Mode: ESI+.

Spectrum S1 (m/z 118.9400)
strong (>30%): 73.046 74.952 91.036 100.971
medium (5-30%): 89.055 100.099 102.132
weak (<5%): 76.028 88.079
Likely inorganic or metal-containing ion. A better scan would help confirm this. Retention 6.4 min.

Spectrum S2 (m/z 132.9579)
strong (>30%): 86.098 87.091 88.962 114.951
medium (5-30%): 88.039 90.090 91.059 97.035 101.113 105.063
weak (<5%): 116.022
Likely inorganic or metal-containing ion. A better scan would help confirm this. Retention 6.3 min.

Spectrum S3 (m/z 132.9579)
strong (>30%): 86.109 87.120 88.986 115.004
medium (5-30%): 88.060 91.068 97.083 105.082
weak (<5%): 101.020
Likely inorganic or metal-containing ion. A better scan would help confirm this. Retention 6.4 min.

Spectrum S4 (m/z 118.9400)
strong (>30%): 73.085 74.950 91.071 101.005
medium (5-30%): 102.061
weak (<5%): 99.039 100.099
Likely inorganic or metal-containing ion. A better scan would help confirm this. Retention 6.3 min.

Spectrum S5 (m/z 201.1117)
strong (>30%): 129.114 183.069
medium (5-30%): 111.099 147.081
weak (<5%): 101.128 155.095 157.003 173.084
Ion formula probably C10H17O4+. A better scan would help confirm this. Much of the strong signal is not assigned to this ion. Retention 6.4 min.

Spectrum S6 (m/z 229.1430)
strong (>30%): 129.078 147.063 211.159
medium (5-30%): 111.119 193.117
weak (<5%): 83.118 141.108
Ion formula probably C12H21O4+. A better scan would help confirm this. Much of the strong signal is not assigned to this ion. Retention 6.3 min.

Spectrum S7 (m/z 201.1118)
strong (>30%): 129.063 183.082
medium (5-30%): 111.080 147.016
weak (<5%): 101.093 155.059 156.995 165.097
Ion formula probably C10H17O4+. A better scan would help confirm this. Much of the strong signal is not assigned to this ion. Retention 6.3 min.

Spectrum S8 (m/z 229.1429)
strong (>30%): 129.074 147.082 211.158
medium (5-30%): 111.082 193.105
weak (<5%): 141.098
Ion formula probably C12H21O4+. A better scan would help confirm this. Much of the strong signal is not assigned to this ion. Retention 6.4 min.

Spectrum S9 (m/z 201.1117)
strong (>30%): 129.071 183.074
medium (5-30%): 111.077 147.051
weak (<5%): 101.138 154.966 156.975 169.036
Ion formula probably C10H17O4+. A better scan would help confirm this. Much of the strong signal is not assigned to this ion. Retention 6.3 min.

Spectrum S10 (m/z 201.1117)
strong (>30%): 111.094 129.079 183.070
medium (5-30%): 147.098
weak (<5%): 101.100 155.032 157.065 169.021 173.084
Ion formula probably C10H17O4+. A better scan would help confirm this. Much of the strong signal is not assigned to this ion. Retention 6.4 min.

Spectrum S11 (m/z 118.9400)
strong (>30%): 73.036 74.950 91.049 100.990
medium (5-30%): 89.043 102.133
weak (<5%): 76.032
Likely inorganic or metal-containing ion. A better scan would help confirm this. Retention 6.4 min.

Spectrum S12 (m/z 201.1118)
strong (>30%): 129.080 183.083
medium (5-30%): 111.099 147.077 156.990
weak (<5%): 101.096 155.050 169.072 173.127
Ion formula probably C10H17O4+. A better scan would help confirm this. Much of the strong signal is not assigned to this ion. Retention 6.4 min.

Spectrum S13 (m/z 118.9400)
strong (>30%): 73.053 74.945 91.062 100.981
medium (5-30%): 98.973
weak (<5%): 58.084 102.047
Likely inorganic or metal-containing ion. A better scan would help confirm this. Retention 6.3 min.

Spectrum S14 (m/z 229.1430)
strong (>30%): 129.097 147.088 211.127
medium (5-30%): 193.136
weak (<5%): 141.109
Ion formula probably C12H21O4+. A better scan would help confirm this. Much of the strong signal is not assigned to this ion. Retention 6.3 min.

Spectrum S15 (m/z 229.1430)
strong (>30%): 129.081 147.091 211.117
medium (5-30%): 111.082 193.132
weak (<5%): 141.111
Ion formula C12H21O4+; adduct and structure open. A better scan would help confirm this. Much of the strong signal is not assigned to this ion. Retention 6.3 min.

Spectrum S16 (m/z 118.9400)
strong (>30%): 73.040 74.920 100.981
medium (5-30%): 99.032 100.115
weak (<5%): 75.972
Likely inorganic or metal-containing ion. Retention 6.4 min.

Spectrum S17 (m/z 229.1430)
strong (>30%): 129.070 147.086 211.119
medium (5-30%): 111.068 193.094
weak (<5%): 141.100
Ion formula probably C12H21O4+. A better scan would help confirm this. Much of the strong signal is not assigned to this ion. Retention 6.4 min.

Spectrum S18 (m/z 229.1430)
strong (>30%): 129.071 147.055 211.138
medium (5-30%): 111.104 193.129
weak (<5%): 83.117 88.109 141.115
Ion formula probably C12H21O4+. A better scan would help confirm this. Much of the strong signal is not assigned to this ion. Retention 6.4 min.

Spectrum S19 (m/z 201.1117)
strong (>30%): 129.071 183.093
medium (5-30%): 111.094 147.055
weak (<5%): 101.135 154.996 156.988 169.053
Ion formula probably C10H17O4+. A better scan would help confirm this. Much of the strong signal is not assigned to this ion. Retention 6.3 min.

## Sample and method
Sample origin: Homo sapiens
MS platform: LTQ Orbitrap Velos (Thermo Scientific)
Preparation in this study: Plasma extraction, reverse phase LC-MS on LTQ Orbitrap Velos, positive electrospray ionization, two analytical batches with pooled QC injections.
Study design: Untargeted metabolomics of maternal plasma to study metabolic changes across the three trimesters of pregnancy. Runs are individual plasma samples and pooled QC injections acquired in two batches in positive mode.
Material: maternal plasma
Project: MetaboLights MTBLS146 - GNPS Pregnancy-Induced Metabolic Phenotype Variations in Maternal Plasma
